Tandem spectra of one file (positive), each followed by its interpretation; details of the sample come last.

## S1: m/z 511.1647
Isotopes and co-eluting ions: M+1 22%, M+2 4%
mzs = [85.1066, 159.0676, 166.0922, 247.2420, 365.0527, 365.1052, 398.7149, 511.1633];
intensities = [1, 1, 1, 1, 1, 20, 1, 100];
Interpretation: Best ion formula, uncertain: C18H32NaO15+. Class: Organooxygen compounds. (p = 0.50). Retention time: 814 s.
Peak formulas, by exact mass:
- 511.1633 precursor
- 365.1052 C12H22NaO11+

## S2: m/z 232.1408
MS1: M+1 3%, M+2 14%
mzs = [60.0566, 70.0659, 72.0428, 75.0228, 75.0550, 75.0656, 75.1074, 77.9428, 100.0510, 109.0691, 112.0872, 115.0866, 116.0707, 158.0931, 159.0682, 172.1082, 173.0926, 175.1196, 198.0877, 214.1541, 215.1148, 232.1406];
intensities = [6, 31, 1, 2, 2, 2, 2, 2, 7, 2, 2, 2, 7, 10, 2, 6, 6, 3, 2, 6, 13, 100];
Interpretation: Tentatively Gly-Arg, N=C(N)NCCCC(NC(=O)CN)C(=O)O or a related isomer (C8H17N5O3, [M+H]+). Class: Carboxylic acids and derivatives. (p = 0.62). Retention time: 796 s.
Peak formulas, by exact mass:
- 232.1406 precursor
- 215.1148 C8H15N4O3+
- 175.1196 C6H15N4O2+
- 173.0926 C7H13N2O3+
- 172.1082 C7H14N3O2+
- 158.0931 C6H12N3O2+
- 116.0707 C5H10NO2+
- 115.0866 C5H11N2O+
- 112.0872 C5H10N3+
- 100.0510 C3H6N3O+
- 75.0550 C2H7N2O+
- 70.0659 C4H8N+
Possible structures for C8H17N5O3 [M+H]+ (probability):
- Gly-Arg, N=C(N)NCCCC(NC(=O)CN)C(=O)O, p=62%
- Arginylglycine, N=C(N)NCCCC(N)C(=O)NCC(=O)O, p=3%
- none of these, p=35%

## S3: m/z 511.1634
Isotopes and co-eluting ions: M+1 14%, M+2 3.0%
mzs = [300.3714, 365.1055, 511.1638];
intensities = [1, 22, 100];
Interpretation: Ion formula C18H32NaO15+; adduct and structure open. Class: Organooxygen compounds. (p = 0.94). Retention time: 809 s.
Peak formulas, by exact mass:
- 511.1638 precursor
- 365.1055 C12H22NaO11+

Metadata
Organism: Homo sapiens
Instrument: Thermo Q Exactive HF hybrid Orbitrap
Study design: Global polar stool metabolomics in children at high risk of peanut allergy, comparing those who developed peanut allergy with those who stayed tolerant. Stool was sampled in infancy and again in mid-childhood from the same children.
Run details: time: infancy; clinical group: not peanut allergic (tolerant); material: feces; allergic infant: Tolerant infant; chromatography: HILIC; SeQuant ZIC-pHILIC (150 x 2.1 mm,5um)
Study: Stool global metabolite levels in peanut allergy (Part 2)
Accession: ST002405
